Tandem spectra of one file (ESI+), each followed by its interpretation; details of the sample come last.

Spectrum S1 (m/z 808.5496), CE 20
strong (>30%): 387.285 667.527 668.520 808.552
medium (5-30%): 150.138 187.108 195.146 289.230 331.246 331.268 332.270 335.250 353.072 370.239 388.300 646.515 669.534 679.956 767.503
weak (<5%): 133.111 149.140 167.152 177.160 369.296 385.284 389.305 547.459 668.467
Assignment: Best ion formula, uncertain: C45H79NO9P+. A better scan would help confirm this. Observed at 202 s.

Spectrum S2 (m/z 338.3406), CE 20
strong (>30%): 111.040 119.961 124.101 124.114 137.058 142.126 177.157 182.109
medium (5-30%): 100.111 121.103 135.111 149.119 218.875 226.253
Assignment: Composition C22H44NO+; not identified further. A better scan would help confirm this. Much of the strong signal is not assigned to this ion. Observed at 203 s.

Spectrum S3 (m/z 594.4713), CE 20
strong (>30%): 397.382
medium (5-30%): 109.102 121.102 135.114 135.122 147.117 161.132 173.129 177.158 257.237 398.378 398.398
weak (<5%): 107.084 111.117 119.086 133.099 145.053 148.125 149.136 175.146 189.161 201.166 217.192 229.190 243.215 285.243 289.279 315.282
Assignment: [M+NH4]+ of C35H60O6; a weak lead is Daucosterol, CCC(CCC(C)C1CCC2C3CC=C4CC(OC5OC(CO)C(O)C(O)C5O)CCC4(C)C3CCC12C)C(C)C or something close to it. Likely class: Steroids and steroid derivatives. Estimated probability 0.55. Observed at 204 s.
Chance of each structure for C35H60O6 [M+NH4]+: Daucosterol, CCC(CCC(C)C1CCC2C3CC=C4CC(OC5OC(CO)C(O)C(O)C5O)CCC4(C)C3CCC12C)C(C)C 55%; none of these 45%
Annotated peaks: m/z 398.398 C25H52NO2+; m/z 398.378 C28H48N+; m/z 397.382 C29H49+; m/z 285.243 C17H33O3+; m/z 161.132 C12H17+; m/z 147.117 C11H15+; m/z 111.117 C8H15+; m/z 109.102 C8H13+

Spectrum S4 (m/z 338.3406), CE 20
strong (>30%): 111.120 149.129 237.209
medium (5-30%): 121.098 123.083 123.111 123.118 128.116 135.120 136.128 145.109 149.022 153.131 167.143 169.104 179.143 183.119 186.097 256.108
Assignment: Composition C22H44NO+; not identified further. A better scan would help confirm this. Much of the strong signal is not assigned to this ion. Observed at 204 s.

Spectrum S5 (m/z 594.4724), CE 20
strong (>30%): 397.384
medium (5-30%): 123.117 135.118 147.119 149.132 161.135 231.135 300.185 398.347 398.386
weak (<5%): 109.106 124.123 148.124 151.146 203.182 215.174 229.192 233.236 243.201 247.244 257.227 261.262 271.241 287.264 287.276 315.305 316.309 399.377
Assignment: [M+NH4]+ of C35H60O6; a weak lead is Daucosterol, CCC(CCC(C)C1CCC2C3CC=C4CC(OC5OC(CO)C(O)C(O)C5O)CCC4(C)C3CCC12C)C(C)C or something close to it. Likely class: Steroids and steroid derivatives. Estimated probability 0.56. Observed at 205 s.
Chance of each structure for C35H60O6 [M+NH4]+: Daucosterol, CCC(CCC(C)C1CCC2C3CC=C4CC(OC5OC(CO)C(O)C(O)C5O)CCC4(C)C3CCC12C)C(C)C 35%; none of these 65%
Annotated peaks: m/z 397.384 C29H49+; m/z 149.132 C11H17+; m/z 123.117 C9H15+

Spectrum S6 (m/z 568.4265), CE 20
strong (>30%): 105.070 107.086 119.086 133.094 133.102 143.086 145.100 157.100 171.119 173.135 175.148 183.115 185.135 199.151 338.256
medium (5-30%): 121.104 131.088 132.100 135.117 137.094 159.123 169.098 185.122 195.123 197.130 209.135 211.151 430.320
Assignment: Best ion formula, uncertain: C40H55O2+. The selected precursor is its M+1 isotope peak. Observed at 205 s.

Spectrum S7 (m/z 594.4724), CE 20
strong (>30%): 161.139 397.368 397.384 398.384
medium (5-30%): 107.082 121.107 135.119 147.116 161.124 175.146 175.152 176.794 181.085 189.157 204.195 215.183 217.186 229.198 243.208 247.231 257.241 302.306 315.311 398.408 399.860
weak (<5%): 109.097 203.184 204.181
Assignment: [M+NH4]+ of C35H60O6; a weak lead is Daucosterol, CCC(CCC(C)C1CCC2C3CC=C4CC(OC5OC(CO)C(O)C(O)C5O)CCC4(C)C3CCC12C)C(C)C or something close to it. Observed at 206 s.

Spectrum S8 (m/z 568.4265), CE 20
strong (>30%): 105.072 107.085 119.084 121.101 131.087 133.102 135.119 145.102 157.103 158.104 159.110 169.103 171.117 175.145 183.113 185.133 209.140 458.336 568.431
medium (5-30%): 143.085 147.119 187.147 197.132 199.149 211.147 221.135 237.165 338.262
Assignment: Best ion formula, uncertain: C40H55O2+. The selected precursor is its M+1 isotope peak. Observed at 206 s.

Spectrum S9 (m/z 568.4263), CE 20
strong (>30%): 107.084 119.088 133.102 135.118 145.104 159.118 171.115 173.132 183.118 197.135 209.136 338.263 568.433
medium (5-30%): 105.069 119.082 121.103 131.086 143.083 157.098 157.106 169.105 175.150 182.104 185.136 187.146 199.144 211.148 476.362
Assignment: Best ion formula, uncertain: C40H55O2+. The selected precursor is its M+1 isotope peak. Observed at 207 s.

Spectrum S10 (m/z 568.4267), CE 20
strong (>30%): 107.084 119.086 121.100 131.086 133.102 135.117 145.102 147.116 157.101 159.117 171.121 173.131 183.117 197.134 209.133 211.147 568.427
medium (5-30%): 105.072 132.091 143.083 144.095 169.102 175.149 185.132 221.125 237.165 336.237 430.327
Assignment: Small ions: 169.102 C13H13+, 159.117 C12H15+, 157.101 C12H13+, 135.117 C10H15+, 133.102 C10H13+, 131.086 C10H11+, 119.086 C9H11+. Observed at 208 s.

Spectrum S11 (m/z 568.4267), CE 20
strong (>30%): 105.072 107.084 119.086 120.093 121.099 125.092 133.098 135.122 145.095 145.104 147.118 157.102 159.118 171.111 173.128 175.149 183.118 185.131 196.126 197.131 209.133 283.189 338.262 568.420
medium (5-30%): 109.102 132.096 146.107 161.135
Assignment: Small ions: 157.102 C12H13+, 119.086 C9H11+. Observed at 209 s.

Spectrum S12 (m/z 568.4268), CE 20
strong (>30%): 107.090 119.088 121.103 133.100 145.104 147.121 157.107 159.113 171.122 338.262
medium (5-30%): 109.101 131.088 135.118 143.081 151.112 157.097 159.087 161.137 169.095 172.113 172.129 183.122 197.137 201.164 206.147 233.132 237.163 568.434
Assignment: Small ions: 172.113 C12H14N+, 151.112 C10H15O+, 143.081 C6H11N2O2+, 135.118 C10H15+, 109.101 C8H13+. Observed at 210 s.

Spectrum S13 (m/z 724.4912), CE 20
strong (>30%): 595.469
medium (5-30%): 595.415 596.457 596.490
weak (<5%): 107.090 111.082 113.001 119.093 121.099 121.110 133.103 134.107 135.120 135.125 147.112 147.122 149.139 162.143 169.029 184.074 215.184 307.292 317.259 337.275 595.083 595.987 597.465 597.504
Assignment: Ion C40H71NO8P+, likely [M+NH4]+ of C40H67O8P; structure open. Observed at 211 s.

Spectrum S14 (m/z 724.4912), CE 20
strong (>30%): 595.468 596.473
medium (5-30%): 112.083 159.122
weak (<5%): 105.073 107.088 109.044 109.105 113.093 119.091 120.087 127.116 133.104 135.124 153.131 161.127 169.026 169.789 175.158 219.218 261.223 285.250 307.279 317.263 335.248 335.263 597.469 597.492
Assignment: Composition C40H71NO8P+; not identified further. Observed at 211 s.

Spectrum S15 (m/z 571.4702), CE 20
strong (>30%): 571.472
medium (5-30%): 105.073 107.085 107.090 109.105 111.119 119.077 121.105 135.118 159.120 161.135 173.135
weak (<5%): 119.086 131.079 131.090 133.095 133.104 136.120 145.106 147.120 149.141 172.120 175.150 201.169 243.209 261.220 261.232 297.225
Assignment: Best ion formula, uncertain: C37H63O4+. Observed at 213 s.

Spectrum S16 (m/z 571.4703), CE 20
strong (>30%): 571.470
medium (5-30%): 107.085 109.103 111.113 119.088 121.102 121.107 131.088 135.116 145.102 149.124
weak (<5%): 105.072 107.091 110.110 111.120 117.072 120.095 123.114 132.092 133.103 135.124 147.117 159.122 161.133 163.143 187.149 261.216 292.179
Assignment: Best ion formula, uncertain: C37H63O4+. Observed at 215 s.

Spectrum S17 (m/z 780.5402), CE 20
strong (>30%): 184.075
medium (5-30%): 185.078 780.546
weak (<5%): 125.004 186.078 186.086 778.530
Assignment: Likely the lipid PC 36:6 (C44H76NO8P, [M+H]+). The selected precursor is its M+2 isotope peak. Estimated probability 0.77. Observed at 217 s.

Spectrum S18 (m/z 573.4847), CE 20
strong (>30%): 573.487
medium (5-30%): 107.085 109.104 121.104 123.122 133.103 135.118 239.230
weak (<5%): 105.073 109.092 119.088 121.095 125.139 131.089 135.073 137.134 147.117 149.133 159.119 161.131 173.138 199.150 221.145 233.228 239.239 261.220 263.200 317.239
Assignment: Best ion formula, uncertain: C37H65O4+. A better scan would help confirm this. Observed at 217 s.

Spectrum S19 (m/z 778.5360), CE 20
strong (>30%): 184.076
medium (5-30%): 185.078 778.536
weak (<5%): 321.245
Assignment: Ion C44H77NO8P+, likely [M+H]+ of C44H76NO8P; structure open. Likely class: Glycerophospholipids. Estimated probability 0.81. Observed at 218 s.
Annotated peaks: m/z 778.536 C44H77NO8P+ precursor; m/z 184.076 C12H10NO+

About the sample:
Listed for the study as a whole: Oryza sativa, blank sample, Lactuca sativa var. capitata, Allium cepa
Instrument: Waters Xevo G2 Q-Tof
This injection: growth med: soil (promix and vermiculite); tissue: leaf, stem; cultivar: Gokuwase cisco; organism: Lactuca sativa var. capitata
Project: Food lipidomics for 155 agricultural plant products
